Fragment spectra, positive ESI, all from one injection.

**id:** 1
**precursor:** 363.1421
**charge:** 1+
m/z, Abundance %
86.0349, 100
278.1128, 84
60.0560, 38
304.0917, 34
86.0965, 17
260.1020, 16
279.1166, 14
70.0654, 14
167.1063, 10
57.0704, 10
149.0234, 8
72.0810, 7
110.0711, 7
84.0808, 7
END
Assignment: Low-mass fragments fit 86.0965 C5H12N+, 84.0808 C5H10N+, 72.0810 C4H10N+, 70.0654 C4H8N+, 57.0704 C4H9+. Often a marker: 86.0965 (leucine or isoleucine immonium); isomers are possible. No confident formula. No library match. RT = 42 s

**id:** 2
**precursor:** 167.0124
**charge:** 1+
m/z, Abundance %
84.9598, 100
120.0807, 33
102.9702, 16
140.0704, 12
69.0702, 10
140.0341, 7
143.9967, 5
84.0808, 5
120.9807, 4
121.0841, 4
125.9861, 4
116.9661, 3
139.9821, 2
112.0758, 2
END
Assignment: Probably not a sample metabolite as such: calcium adduct ion, CaC5H7N2O2+. Estimated probability 0.86. RT = 42 s

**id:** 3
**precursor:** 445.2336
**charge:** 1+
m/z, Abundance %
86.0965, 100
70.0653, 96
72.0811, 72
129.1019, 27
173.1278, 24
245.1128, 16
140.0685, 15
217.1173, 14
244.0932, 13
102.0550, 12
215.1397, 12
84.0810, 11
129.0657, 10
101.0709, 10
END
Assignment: Low-mass fragments fit 102.0550 C4H8NO2+, 101.0709 C4H9N2O+, 86.0965 C5H12N+, 84.0810 C5H10N+, 72.0811 C4H10N+, 70.0653 C4H8N+. Often a marker: 86.0965 (leucine or isoleucine immonium), 70.0653 (proline immonium); isomers are possible. Formula candidates: C24H33N2O6+ (score 0.20, explains 92%). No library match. RT = 44 s

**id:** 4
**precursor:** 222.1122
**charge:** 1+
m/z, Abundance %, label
222.1123, 100, C12H16NO3+ precursor
176.1069, 70, C11H14NO+ loss of CH2O2
119.0490, 50, C8H7O+
58.0656, 48, C3H8N+
178.1225, 40, C11H16NO+ loss of CO2
120.0806, 18, C8H10N+
206.1176, 17, 
158.0962, 14, C11H12N+ loss of CH2O2 + H2O
91.0541, 13, C7H7+
86.0966, 13, C5H12N+
163.0388, 12, C9H7O3+ loss of C3H9N
135.0441, 11, C8H7O2+ loss of C4H9NO
90.9766, 11, 
70.0653, 10, C4H8N+
END
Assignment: C12H16NO3+; most likely C12H15NO3 as [M+H]+. No structure assigned. Estimated probability 0.75. RT = 44 s

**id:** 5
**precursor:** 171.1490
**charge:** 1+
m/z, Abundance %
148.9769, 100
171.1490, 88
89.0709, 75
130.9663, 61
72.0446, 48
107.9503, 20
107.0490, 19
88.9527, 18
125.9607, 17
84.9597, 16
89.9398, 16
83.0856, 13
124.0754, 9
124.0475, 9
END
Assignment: Best ion formula, uncertain: C9H19N2O+. Some main peaks are unassigned, so the spectrum may be mixed. RT = 47 s

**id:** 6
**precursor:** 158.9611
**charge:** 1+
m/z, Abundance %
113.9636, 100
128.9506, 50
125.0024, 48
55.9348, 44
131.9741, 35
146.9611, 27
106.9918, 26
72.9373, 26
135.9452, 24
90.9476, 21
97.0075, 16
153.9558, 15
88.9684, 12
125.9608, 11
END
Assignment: Reads as inorganic or metal-containing ion. Estimated probability 0.80. RT = 48 s

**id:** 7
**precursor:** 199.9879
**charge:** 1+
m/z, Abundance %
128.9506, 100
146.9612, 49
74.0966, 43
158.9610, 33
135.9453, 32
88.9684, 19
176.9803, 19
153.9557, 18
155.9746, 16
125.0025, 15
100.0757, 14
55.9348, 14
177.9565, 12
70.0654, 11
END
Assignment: Reads as inorganic or metal-containing ion. Estimated probability 0.80. RT = 49 s

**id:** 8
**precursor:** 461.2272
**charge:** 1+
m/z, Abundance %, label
86.0965, 100, C5H12N+
72.0811, 47, C4H10N+
74.0602, 26, C3H8NO+
129.1021, 22, C6H13N2O+
148.0603, 11, C5H10NO4+
84.0445, 9, C4H6NO+
201.0876, 8, C8H13N2O4+
102.0552, 8, C4H8NO2+
173.1286, 8, C8H17N2O2+
216.0969, 7, C8H14N3O4+
101.0707, 7, C4H9N2O+
173.0925, 7, C7H13N2O3+
70.0655, 6, C4H8N+
230.1124, 6, C9H16N3O4+
END
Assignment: C19H33N4O9+; most likely C19H32N4O9 as [M+H]+. No structure assigned. A better scan would help confirm this. Estimated probability 0.72. RT = 54 s

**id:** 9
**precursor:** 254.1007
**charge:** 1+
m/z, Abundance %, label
140.0340, 100, C6H6NO3+
166.0862, 25, C9H12NO2+ loss of C3H4O3
254.1015, 24, C12H16NO5+ precursor
120.0806, 23, C8H10N+
60.0448, 20, C2H6NO+
236.1281, 12, 
69.0701, 10, C5H9+
105.0697, 9, C8H9+
213.9225, 8, 
112.0394, 7, C5H6NO2+
141.0377, 7, 
207.1124, 5, 
84.0808, 4, C5H10N+
152.0343, 4, C7H6NO3+
END
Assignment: C12H16NO5+; most likely C12H15NO5 as [M+H]+. No structure assigned. Estimated probability 0.85. RT = 55 s

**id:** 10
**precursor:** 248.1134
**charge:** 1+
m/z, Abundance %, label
248.1138, 100, C11H14N5O2+ precursor
86.0964, 37, 
70.0654, 18, C4H8N+
230.1036, 14, C11H12N5O+ loss of H2O
134.0808, 13, 
112.0867, 10, C5H10N3+
116.0706, 10, C5H10NO2+
124.0866, 6, C6H10N3+
72.0810, 5, C4H10N+
104.0526, 4, 
120.0805, 2, C8H10N+
87.0999, 2, 
90.0550, 2, C3H8NO2+
217.0954, 2, 
END
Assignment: Best ion formula, uncertain: C11H14N5O2+. A better scan would help confirm this. Estimated probability 0.73. RT = 55 s

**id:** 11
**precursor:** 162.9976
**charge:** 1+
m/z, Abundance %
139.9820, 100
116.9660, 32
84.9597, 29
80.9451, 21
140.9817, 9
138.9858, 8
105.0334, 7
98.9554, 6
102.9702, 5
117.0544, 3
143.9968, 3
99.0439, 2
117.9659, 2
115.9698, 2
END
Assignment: Reads as inorganic or metal-containing ion. A better scan would help confirm this. Estimated probability 0.72. RT = 56 s

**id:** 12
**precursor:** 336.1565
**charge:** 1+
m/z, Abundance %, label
159.1127, 100, C7H15N2O2+
72.0809, 43, C4H10N+
116.0707, 30, C5H10NO2+
70.0654, 24, C4H8N+
187.1069, 23, C8H15N2O3+
86.0964, 22, C5H12N+
150.0581, 18, C5H12NO2S+
129.1018, 17, C6H13N2O+
120.0807, 16, C8H10N+
188.0702, 14, C11H10NO2+
87.0553, 14, C3H7N2O+
84.0807, 13, C5H10N+
114.0908, 12, C6H12NO+
127.0499, 12, C5H7N2O2+
END
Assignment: C13H26N3O5S+; most likely C13H25N3O5S as [M+H]+. No structure assigned. A better scan would help confirm this. Estimated probability 0.77. RT = 56 s.
Ranked candidates for C13H25N3O5S [M+H]+: 44% Ser-Val-Met, CSCCC(NC(=O)C(NC(=O)C(N)CO)C(C)C)C(=O)O; 56% none of these

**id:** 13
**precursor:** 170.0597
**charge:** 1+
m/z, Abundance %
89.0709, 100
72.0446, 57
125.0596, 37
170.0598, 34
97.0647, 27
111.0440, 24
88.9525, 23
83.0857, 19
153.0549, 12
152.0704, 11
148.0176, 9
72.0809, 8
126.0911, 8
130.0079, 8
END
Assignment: Best ion formula, uncertain: C11H8NO+. Possibly formed in the source. Some main peaks are unassigned, so the spectrum may be mixed. RT = 57 s

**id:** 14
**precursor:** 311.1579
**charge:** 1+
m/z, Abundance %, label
311.1589, 100, C15H23N2O5+ precursor
70.0654, 48, C4H8N+
120.0806, 37, C8H10N+
84.0807, 35, C5H10N+
169.1332, 34, C9H17N2O+
86.0964, 24, C5H12N+
140.0704, 23, C7H10NO2+
197.1280, 21, C10H17N2O2+
166.0860, 20, C9H12NO2+
130.0862, 19, C6H12NO2+
72.0810, 15, C4H10N+
116.0703, 13, C5H10NO2+
156.0109, 12, 
156.0768, 7, 
END
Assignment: Best ion formula, uncertain: C15H23N2O5+. Estimated probability 0.74. RT = 58 s

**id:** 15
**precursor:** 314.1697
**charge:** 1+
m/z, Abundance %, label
149.0597, 100, C9H9O2+
314.1696, 86, C14H24N3O5+ precursor
168.0768, 39, C7H10N3O2+
268.1649, 34, C13H22N3O3+ loss of CH2O2
214.0822, 33, C8H12N3O4+
72.0810, 31, C4H10N+
116.0706, 25, C5H10NO2+
268.0969, 25, 
70.0654, 24, C4H8N+
86.0966, 18, C5H12N+
105.0333, 16, C7H5O+
84.0809, 15, C5H10N+
136.0757, 13, C8H10NO+
171.1490, 9, C9H19N2O+
END
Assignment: Best ion formula, uncertain: C14H24N3O5+. Another ion of the same compound would help confirm this. Estimated probability 0.68. RT = 59 s

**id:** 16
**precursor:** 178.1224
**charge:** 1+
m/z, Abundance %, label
178.1224, 100, C11H16NO+ precursor
119.0490, 50, C8H7O+ loss of C3H9N
58.0656, 22, C3H8N+
91.0542, 12, C7H7+ loss of C4H9NO
128.9505, 6, 
120.0524, 5, 
146.9611, 3, 
135.9450, 3, 
120.0805, 2, C8H10N+ loss of C3H6O
155.9745, 2, 
59.0734, 2, 
55.9348, 2, 
153.9558, 2, 
88.0215, 2, 
END
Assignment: Composition C11H16NO+; not identified further. A better scan would help confirm this. Estimated probability 0.98. RT = 59 s.
Ranked candidates for C11H16NO [M]+: 38% trimethyl(phenacyl)azanium, C[N+](C)(C)CC(=O)c1ccccc1; 62% none of these

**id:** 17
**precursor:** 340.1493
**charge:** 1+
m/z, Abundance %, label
166.0861, 100, C9H12NO2+
120.0806, 93, C8H10N+
147.0767, 81, C5H11N2O3+
175.0714, 48, C6H11N2O4+
102.0547, 37, C4H8NO2+
129.0657, 36, C5H9N2O2+
60.0447, 34, C2H6NO+
84.0807, 28, C5H10N+
86.0963, 27, C5H12N+
84.0445, 26, C4H6NO+
110.0715, 23, C5H8N3+
72.0809, 15, C4H10N+
340.1466, 14, C15H22N3O6+ precursor
70.0655, 13, C4H8N+
END
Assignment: Tentatively Ser-Ser-Phe, NC(CO)C(=O)NC(CO)C(=O)NC(Cc1ccccc1)C(=O)O or a related isomer (C15H21N3O6, [M+H]+). Likely class: Polypeptides. Estimated probability 0.61. RT = 60 s.
Ranked candidates for C15H21N3O6 [M+H]+: 61% Ser-Ser-Phe, NC(CO)C(=O)NC(CO)C(=O)NC(Cc1ccccc1)C(=O)O; 39% none of these

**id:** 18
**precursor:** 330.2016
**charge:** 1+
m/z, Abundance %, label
70.0654, 100, C4H8N+
217.1182, 84, C9H17N2O4+
86.0965, 68, C5H12N+
116.0705, 34, C5H10NO2+
72.0811, 33, C4H10N+
200.1027, 28, C8H14N3O3+
89.0708, 24, C3H9N2O+
132.1018, 21, C6H14NO2+
129.1024, 19, C6H13N2O+
183.0767, 17, C8H11N2O3+
330.2014, 17, C15H28N3O5+ precursor
84.0809, 16, C5H10N+
129.0652, 16, C5H9N2O2+
183.1499, 15, C10H19N2O+
END
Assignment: Tentatively Ile-Thr-Pro, CCC(C)C(N)C(=O)NC(C(=O)N1CCCC1C(=O)O)C(C)O or a related isomer (C15H27N3O5, [M+H]+). Likely class: Carboxylic acids and derivatives. Estimated probability 0.51. RT = 61 s.
Ranked candidates for C15H27N3O5 [M+H]+: 10% Ile-Thr-Pro, CCC(C)C(N)C(=O)NC(C(=O)N1CCCC1C(=O)O)C(C)O; 7% Leu-Thr-Pro, CC(C)CC(N)C(=O)NC(C(=O)N1CCCC1C(=O)O)C(C)O; 83% none of these

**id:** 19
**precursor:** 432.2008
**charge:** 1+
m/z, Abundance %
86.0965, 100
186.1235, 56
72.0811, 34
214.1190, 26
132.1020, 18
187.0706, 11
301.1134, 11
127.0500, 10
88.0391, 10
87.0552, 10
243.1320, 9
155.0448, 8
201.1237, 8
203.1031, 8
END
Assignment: Low-mass fragments fit 155.0448 C6H7N2O3+, 88.0391 C3H6NO2+, 87.0552 C3H7N2O+, 86.0965 C5H12N+, 72.0811 C4H10N+. Often a marker: 86.0965 (leucine or isoleucine immonium); isomers are possible. No confident formula. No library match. RT = 63 s

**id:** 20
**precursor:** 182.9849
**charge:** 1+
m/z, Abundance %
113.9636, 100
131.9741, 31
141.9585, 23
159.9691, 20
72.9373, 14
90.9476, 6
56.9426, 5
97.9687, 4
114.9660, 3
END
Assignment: Reads as inorganic or metal-containing ion. Estimated probability 0.80. RT = 64 s

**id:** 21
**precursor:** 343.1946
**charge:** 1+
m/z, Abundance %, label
70.0654, 100, C4H8N+
86.0964, 54, C5H12N+
163.0757, 50, C10H11O2+
72.0810, 48, C4H10N+
116.0702, 36, C5H10NO2+
110.0712, 36, C5H8N3+
105.0333, 36, C7H5O+
309.1441, 35, 
229.1547, 28, C11H21N2O3+
239.1394, 13, C12H19N2O3+
84.0809, 13, C5H10N+
284.1376, 12, C13H20N2O5+•
326.1704, 11, C15H24N3O5+ loss of NH3
156.0771, 10, C6H10N3O2+
END
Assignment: Tentatively Asn-Pro-Ile, CCC(C)C(NC(=O)C1CCCN1C(=O)C(N)CC(N)=O)C(=O)O or a related isomer (C15H26N4O5, [M+H]+). Estimated probability 0.52. RT = 64 s.
Ranked candidates for C15H26N4O5 [M+H]+: 13% Asn-Pro-Ile, CCC(C)C(NC(=O)C1CCCN1C(=O)C(N)CC(N)=O)C(=O)O; 8% Asn-Pro-Leu, CC(C)CC(NC(=O)C1CCCN1C(=O)C(N)CC(N)=O)C(=O)O; 79% none of these

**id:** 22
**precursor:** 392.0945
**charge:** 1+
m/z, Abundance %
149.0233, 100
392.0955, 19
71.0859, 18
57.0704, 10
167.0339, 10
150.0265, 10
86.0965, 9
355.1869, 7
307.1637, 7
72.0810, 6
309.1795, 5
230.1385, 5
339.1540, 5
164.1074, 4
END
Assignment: Low-mass fragments fit 86.0965 C5H12N+, 72.0810 C4H10N+, 71.0859 C5H11+, 57.0704 C4H9+. No confident formula. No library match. RT = 65 s

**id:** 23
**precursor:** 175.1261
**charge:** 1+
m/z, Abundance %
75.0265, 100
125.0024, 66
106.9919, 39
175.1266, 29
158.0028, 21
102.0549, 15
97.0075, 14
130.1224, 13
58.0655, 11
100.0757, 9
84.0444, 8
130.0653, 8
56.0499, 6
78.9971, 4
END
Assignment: Best ion formula, uncertain: C8H19N2S+. Some main peaks are unassigned, so the spectrum may be mixed. RT = 65 s

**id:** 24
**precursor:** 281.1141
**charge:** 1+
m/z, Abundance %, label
120.0807, 100, C8H10N+
166.0862, 73, C9H12NO2+
136.0616, 40, 
162.0412, 32, C8H6N2O2+•
88.0393, 26, C3H6NO2+
200.0706, 20, C12H10NO2+ loss of CH7NO3
235.1073, 19, C12H15N2O3+ loss of CH2O2
175.0865, 16, C10H11N2O+
86.0964, 16, C5H12N+
221.0931, 12, C11H13N2O3+ loss of C2H4O2
84.0808, 12, C5H10N+
246.0743, 11, C13H12NO4+ loss of H2O + NH3
129.1025, 11, C6H13N2O+
121.0837, 10, 
END
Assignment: [M+H]+ of C13H16N2O5; probably Asp-Phe, NC(CC(=O)O)C(=O)NC(Cc1ccccc1)C(=O)O or a near isomer. Likely class: Carboxylic acids and derivatives. Estimated probability 0.80. RT = 66 s.
Ranked candidates for C13H16N2O5 [M+H]+: 80% Asp-Phe, NC(CC(=O)O)C(=O)NC(Cc1ccccc1)C(=O)O; 20% none of these

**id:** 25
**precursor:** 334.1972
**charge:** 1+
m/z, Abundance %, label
130.0862, 100, C6H12NO2+
203.1026, 73, C8H15N2O4+
175.1076, 70, C7H15N2O3+
86.0964, 43, C5H12N+
74.0602, 41, C3H8NO+
157.0970, 33, C7H13N2O2+
272.1601, 32, C12H22N3O4+ loss of C2H6O2
132.1018, 24, C6H14NO2+
233.1497, 23, C10H21N2O4+
112.0757, 17, C6H10NO+
70.0654, 16, C4H8N+
84.0443, 14, C4H6NO+
185.0918, 12, C8H13N2O3+
215.1388, 9, C10H19N2O3+
END
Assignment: Tentatively Thr-Thr-Leu, CC(C)CC(NC(=O)C(NC(=O)C(N)C(C)O)C(C)O)C(=O)O or a related isomer (C14H27N3O6, [M+H]+). Likely class: Polypeptides. Estimated probability 0.51. RT = 67 s.
Ranked candidates for C14H27N3O6 [M+H]+: 15% Thr-Thr-Leu, CC(C)CC(NC(=O)C(NC(=O)C(N)C(C)O)C(C)O)C(=O)O; 11% Thr-Thr-Ile, CCC(C)C(NC(=O)C(NC(=O)C(N)C(C)O)C(C)O)C(=O)O; 74% none of these

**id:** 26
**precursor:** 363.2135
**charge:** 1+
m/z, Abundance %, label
309.1802, 100, C16H25N2O4+ loss of 3 H2O
72.0810, 99, C4H10N+
187.1075, 66, C8H15N2O3+
86.0965, 56, C5H12N+
150.0583, 43, 
200.1276, 36, C10H18NO3+
164.1069, 30, C10H14NO+
149.0235, 26, C8H5O3+
215.1027, 25, C9H15N2O4+
169.0969, 21, C8H13N2O2+
265.0846, 20, 
57.0704, 19, C4H9+
310.1825, 19, 
132.1016, 16, C6H14NO2+
END
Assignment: Best ion formula, uncertain: C16H31N2O7+. A better scan would help confirm this. Estimated probability 0.73. RT = 67 s

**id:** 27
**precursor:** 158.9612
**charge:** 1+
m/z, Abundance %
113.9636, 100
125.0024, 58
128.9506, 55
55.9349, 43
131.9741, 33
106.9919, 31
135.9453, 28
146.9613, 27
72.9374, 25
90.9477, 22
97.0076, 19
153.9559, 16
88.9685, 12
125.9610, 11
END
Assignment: Reads as inorganic or metal-containing ion. Estimated probability 0.80. RT = 68 s

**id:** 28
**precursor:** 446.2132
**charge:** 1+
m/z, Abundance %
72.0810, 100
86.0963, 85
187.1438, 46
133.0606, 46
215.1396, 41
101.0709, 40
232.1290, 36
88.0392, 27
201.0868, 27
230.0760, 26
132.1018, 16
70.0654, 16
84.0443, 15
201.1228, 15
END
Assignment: Low-mass fragments fit 101.0709 C4H9N2O+, 88.0392 C3H6NO2+, 86.0963 C5H12N+, 84.0443 C4H6NO+, 72.0810 C4H10N+, 70.0654 C4H8N+. Often a marker: 86.0963 (leucine or isoleucine immonium), 84.0443 (glutamate or glutamine fragment), 70.0654 (proline immonium); isomers are possible. Formula candidates: C19H32N3O9+ (score 0.18, explains 100%). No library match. RT = 69 s

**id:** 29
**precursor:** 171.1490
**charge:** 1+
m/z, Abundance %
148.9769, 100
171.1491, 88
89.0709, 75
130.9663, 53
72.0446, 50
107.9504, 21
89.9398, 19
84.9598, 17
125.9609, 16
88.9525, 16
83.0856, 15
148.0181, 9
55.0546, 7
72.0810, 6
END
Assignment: Best ion formula, uncertain: C9H19N2O+. Some main peaks are unassigned, so the spectrum may be mixed. RT = 70 s

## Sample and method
Species: Mus musculus
Instrument: Q Exactive
Study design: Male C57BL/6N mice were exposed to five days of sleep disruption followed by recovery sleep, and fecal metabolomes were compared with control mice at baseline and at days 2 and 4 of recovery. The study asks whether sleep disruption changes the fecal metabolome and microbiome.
Strain: C57BL/6N
Material: feces
Method: C18 UHPLC, Q Exactive, positive mode
Data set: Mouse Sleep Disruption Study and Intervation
Tags: Sleep Disruption
Accession: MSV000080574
